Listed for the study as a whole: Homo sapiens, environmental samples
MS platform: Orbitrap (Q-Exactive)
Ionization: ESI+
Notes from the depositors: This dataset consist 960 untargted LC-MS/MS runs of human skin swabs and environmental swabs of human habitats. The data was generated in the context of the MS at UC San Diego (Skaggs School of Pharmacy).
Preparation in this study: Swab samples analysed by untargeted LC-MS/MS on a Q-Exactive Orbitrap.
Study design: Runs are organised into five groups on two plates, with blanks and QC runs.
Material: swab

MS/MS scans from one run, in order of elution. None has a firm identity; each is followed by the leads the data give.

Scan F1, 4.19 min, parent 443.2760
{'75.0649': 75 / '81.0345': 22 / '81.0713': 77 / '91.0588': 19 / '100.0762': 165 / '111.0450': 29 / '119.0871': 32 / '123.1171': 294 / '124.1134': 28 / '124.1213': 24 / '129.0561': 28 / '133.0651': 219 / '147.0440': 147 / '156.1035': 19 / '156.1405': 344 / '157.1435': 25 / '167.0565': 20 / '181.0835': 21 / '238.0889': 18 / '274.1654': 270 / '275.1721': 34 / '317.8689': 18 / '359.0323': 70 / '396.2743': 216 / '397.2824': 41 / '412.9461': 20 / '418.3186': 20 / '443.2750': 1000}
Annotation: Likely formula C22H38N2O7 ([M+H]+, ion C22H39N2O7+). Another ion of the same compound would help confirm this.
Peak assignments: 81.0345 C5H5O+; 100.0762 C5H10NO+; 111.0450 C6H7O2+; 124.1134 C8H14N+; 129.0561 C6H9O3+; 133.0651 C9H9O+; 147.0440 C9H7O2+; 167.0565 C5H11O6+; 181.0835 C5H13N2O5+; 274.1654 C13H24NO5+; 443.2750 C22H39N2O7+ (precursor)

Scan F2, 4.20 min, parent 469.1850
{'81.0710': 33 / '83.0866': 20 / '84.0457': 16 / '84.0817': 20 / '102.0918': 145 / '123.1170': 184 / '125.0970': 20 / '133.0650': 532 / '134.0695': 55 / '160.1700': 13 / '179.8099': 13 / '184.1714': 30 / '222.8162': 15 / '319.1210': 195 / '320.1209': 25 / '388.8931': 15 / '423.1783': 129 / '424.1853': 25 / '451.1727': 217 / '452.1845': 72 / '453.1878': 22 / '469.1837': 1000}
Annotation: Ion formula probably C24H30NaO8+.
Peak assignments: 81.0710 C6H9+; 133.0650 C9H9O+; 423.1783 C23H28NaO6+; 469.1837 C24H30NaO8+ (precursor)

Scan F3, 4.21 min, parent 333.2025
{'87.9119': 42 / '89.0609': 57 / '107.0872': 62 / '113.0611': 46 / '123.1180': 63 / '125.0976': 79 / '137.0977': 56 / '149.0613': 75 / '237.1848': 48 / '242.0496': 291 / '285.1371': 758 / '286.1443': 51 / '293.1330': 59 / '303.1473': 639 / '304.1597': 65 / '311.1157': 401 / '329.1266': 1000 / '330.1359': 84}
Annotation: Ion formula probably C18H30NaO4+. Another ion of the same compound would help confirm this. Much of the strong signal is not assigned to this ion.

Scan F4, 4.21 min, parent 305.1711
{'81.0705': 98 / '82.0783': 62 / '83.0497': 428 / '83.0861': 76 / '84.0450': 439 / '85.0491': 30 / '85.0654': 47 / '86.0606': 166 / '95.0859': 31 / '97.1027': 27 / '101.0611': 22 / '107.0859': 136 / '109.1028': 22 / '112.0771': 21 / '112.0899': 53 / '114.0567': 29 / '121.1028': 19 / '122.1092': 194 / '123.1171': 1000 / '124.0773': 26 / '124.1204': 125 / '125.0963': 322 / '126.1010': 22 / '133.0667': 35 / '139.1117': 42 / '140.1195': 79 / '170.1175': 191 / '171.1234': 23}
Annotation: Candidate ion formulas, none certain: C13H25N2O6+ 0.53. Top candidate: [M+H]+ of C13H24N2O6. Under C13H25N2O6+: fragments: 170.1175 C9H16NO2+, 139.1117 C9H15O+, 125.0963 C8H13O+, 107.0859 C8H11+, 86.0606 C4H8NO+, 85.0654 C5H9O+, 84.0450 C4H6NO+, 83.0861 C6H11+, 83.0497 C5H7O+, 81.0705 C6H9+. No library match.

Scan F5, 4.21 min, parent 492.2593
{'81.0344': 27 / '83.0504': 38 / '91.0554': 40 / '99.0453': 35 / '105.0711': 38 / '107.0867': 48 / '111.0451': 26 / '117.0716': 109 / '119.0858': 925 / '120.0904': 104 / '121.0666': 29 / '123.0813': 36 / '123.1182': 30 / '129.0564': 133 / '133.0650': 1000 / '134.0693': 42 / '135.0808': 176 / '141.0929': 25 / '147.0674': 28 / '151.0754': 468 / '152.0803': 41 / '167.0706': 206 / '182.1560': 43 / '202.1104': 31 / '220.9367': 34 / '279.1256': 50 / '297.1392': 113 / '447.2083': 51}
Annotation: Ion formula probably C26H38NO8+.
Peak assignments: 107.0867 C8H11+; 119.0858 C9H11+; 133.0650 C9H9O+; 135.0808 C9H11O+; 151.0754 C9H11O2+; 167.0706 C9H11O3+

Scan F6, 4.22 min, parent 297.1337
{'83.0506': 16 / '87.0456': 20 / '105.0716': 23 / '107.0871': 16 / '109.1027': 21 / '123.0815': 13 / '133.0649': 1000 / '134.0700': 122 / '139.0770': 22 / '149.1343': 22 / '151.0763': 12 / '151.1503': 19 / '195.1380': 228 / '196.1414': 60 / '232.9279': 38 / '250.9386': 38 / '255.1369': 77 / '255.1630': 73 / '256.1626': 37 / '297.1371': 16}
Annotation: Likely formula C15H20O6 ([M+H]+, ion C15H21O6+).
Peak assignments: 133.0649 C9H9O+; 195.1380 C12H19O2+; 297.1371 C15H21O6+ (precursor)

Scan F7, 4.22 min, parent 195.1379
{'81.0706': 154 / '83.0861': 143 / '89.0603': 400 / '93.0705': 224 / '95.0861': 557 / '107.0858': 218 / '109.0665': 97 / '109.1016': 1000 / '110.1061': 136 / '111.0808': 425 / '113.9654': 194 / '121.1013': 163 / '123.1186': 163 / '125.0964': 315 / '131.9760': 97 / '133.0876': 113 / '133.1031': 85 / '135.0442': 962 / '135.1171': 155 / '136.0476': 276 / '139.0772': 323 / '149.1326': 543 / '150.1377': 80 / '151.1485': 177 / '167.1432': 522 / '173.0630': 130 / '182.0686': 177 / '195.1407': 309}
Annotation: Likely formula C12H18O2 ([M+H]+, ion C12H19O2+).
Peak assignments: 81.0706 C6H9+; 83.0861 C6H11+; 93.0705 C7H9+; 95.0861 C7H11+; 107.0858 C8H11+; 109.1016 C8H13+; 111.0808 C7H11O+; 121.1013 C9H13+; 125.0964 C8H13O+; 135.1171 C10H15+; 149.1326 C11H17+; 151.1485 C11H19+; 167.1432 C11H19O+; 195.1407 C12H19O2+ (precursor)

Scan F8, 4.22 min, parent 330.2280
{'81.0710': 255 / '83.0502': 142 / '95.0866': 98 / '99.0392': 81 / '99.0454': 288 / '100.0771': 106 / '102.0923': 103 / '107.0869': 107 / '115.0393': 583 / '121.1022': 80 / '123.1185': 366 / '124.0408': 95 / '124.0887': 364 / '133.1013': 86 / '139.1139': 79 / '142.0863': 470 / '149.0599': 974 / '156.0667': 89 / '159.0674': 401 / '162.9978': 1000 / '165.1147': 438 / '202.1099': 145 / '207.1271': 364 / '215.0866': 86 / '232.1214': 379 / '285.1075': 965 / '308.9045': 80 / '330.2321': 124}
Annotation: Composition C17H32NO5+; not identified further. This scan alone may not settle the call.
Peak assignments: 81.0710 C6H9+; 83.0502 C5H7O+; 95.0866 C7H11+; 99.0454 C5H7O2+; 107.0869 C8H11+; 115.0393 C5H7O3+; 121.1022 C9H13+; 133.1013 C10H13+; 149.0599 C9H9O2+; 156.0667 C7H10NO3+; 165.1147 C10H15NO+•; 330.2321 C17H32NO5+ (precursor)

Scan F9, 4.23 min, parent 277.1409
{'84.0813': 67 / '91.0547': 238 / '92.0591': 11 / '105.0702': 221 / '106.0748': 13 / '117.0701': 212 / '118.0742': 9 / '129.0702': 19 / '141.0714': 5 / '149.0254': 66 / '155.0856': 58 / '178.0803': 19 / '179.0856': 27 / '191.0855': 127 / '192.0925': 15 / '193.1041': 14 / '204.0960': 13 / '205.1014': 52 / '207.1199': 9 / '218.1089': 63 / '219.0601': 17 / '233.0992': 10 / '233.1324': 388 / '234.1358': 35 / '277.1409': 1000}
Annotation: Low-mass fragments fit 105.0702 C8H9+, 91.0547 C7H7+, 84.0813 C5H10N+. No confident formula. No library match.

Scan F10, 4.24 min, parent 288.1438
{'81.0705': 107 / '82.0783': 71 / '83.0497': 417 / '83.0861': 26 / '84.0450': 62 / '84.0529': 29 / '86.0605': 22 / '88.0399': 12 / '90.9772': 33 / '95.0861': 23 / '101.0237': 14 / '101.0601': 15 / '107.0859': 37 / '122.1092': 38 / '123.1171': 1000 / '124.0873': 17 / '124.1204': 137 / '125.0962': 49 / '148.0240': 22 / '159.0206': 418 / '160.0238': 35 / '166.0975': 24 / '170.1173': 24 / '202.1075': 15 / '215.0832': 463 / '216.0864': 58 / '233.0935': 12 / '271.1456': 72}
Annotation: Low-mass fragments fit 84.0450 C4H6NO+, 83.0497 C5H7O+, 81.0705 C6H9+. No confident formula. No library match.

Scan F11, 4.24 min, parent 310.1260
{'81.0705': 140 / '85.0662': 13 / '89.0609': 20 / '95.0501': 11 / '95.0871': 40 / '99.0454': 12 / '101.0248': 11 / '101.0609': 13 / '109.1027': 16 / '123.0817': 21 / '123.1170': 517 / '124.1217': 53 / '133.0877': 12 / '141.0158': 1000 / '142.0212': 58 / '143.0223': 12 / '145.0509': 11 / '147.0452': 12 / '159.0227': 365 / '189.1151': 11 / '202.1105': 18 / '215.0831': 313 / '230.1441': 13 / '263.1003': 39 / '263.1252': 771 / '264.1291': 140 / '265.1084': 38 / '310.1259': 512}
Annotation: Low-mass fragments fit 81.0705 C6H9+. No confident formula. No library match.

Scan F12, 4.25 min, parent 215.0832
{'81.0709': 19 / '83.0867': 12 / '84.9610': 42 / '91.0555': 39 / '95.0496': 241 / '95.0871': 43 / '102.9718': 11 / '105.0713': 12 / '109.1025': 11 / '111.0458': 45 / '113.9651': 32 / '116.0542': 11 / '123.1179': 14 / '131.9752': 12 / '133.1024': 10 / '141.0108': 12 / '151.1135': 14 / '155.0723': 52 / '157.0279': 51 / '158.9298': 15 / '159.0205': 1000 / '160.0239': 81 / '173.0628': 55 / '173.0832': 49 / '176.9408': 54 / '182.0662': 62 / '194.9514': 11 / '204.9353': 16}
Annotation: Losses from the precursor: C4H8 to 159.0205. Low-mass fragments fit 95.0496 C6H7O+. No confident formula. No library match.

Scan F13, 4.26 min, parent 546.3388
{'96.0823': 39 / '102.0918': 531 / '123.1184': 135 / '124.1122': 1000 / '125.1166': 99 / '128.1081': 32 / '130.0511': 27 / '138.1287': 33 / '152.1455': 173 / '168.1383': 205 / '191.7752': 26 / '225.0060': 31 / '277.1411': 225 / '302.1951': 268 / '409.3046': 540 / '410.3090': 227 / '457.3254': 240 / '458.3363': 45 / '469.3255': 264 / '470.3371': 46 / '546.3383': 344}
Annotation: Ion formula probably C26H48N3O9+. Another ion of the same compound would help confirm this.
Peak assignments: 102.0918 C5H12NO+; 124.1122 C8H14N+; 168.1383 C10H18NO+; 277.1411 C11H21N2O6+; 546.3383 C26H48N3O9+ (precursor)

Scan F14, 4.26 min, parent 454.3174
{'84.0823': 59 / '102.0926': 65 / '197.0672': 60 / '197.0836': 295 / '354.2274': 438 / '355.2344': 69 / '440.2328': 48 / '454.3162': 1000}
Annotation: Ion formula probably C25H44NO6+. This scan alone may not settle the call.

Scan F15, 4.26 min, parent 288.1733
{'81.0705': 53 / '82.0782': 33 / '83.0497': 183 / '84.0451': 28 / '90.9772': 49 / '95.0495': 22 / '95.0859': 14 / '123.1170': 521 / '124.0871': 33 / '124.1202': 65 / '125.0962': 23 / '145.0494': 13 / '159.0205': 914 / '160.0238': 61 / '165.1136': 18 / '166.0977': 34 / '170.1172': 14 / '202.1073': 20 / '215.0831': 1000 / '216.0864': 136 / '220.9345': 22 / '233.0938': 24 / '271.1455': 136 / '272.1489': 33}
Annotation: Low-mass fragments fit 83.0497 C5H7O+, 81.0705 C6H9+. No confident formula. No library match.

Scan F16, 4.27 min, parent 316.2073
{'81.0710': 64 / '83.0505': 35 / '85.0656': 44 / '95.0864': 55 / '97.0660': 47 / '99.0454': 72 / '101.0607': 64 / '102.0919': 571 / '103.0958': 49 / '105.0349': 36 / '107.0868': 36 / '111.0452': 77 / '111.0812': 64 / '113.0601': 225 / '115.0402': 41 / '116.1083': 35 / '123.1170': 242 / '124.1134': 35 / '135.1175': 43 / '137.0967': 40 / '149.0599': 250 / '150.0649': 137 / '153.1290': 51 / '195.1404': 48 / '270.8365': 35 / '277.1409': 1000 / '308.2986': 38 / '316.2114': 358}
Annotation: Low-mass fragments fit 113.0601 C6H9O2+, 111.0812 C7H11O+, 102.0919 C5H12NO+, 95.0864 C7H11+. No confident formula. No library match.

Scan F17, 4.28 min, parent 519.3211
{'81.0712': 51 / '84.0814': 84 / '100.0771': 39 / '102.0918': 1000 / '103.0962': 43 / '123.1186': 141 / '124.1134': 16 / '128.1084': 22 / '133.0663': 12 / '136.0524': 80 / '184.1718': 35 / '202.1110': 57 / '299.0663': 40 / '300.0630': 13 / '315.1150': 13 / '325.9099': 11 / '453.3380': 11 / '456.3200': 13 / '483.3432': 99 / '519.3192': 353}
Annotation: Low-mass fragments fit 102.0918 C5H12NO+, 84.0814 C5H10N+. No confident formula. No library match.

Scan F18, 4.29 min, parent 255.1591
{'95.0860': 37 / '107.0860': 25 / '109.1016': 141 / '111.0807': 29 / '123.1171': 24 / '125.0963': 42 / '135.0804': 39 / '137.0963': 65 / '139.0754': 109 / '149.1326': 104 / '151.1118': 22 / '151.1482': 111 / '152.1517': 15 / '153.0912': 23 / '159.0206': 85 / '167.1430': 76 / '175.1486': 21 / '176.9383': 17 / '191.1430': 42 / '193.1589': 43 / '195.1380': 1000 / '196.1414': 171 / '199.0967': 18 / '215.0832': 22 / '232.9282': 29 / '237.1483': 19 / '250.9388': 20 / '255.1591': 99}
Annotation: Likely formula C14H22O4 ([M+H]+, ion C14H23O4+).
Peak assignments: 109.1016 C8H13+; 125.0963 C8H13O+; 137.0963 C9H13O+; 139.0754 C8H11O2+; 149.1326 C11H17+; 151.1482 C11H19+; 167.1430 C11H19O+; 191.1430 C13H19O+; 193.1589 C13H21O+; 195.1380 C12H19O2+; 255.1591 C14H23O4+ (precursor)

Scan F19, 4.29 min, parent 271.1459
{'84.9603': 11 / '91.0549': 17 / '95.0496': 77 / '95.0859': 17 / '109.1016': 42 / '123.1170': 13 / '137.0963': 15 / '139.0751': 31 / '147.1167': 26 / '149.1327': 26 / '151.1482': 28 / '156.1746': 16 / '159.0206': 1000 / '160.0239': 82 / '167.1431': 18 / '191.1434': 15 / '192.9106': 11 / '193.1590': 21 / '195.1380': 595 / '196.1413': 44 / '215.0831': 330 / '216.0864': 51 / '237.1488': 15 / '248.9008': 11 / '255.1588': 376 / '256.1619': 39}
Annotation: Likely formula C14H23O3P ([M+H]+, ion C14H24O3P+). Class: Benzene and substituted derivatives.
Peak assignments: 109.1016 C8H13+; 159.0206 C6H8O3P+; 215.0831 C10H16O3P+
Chance of each structure for C14H23O3P [M+H]+: bis(2-methylpropyl) phenyl phosphite, CC(C)COP(OCC(C)C)Oc1ccccc1: 0.05; dibutyl phenyl phosphite, CCCCOP(OCCCC)Oc1ccccc1: 0.05; not listed: 0.90
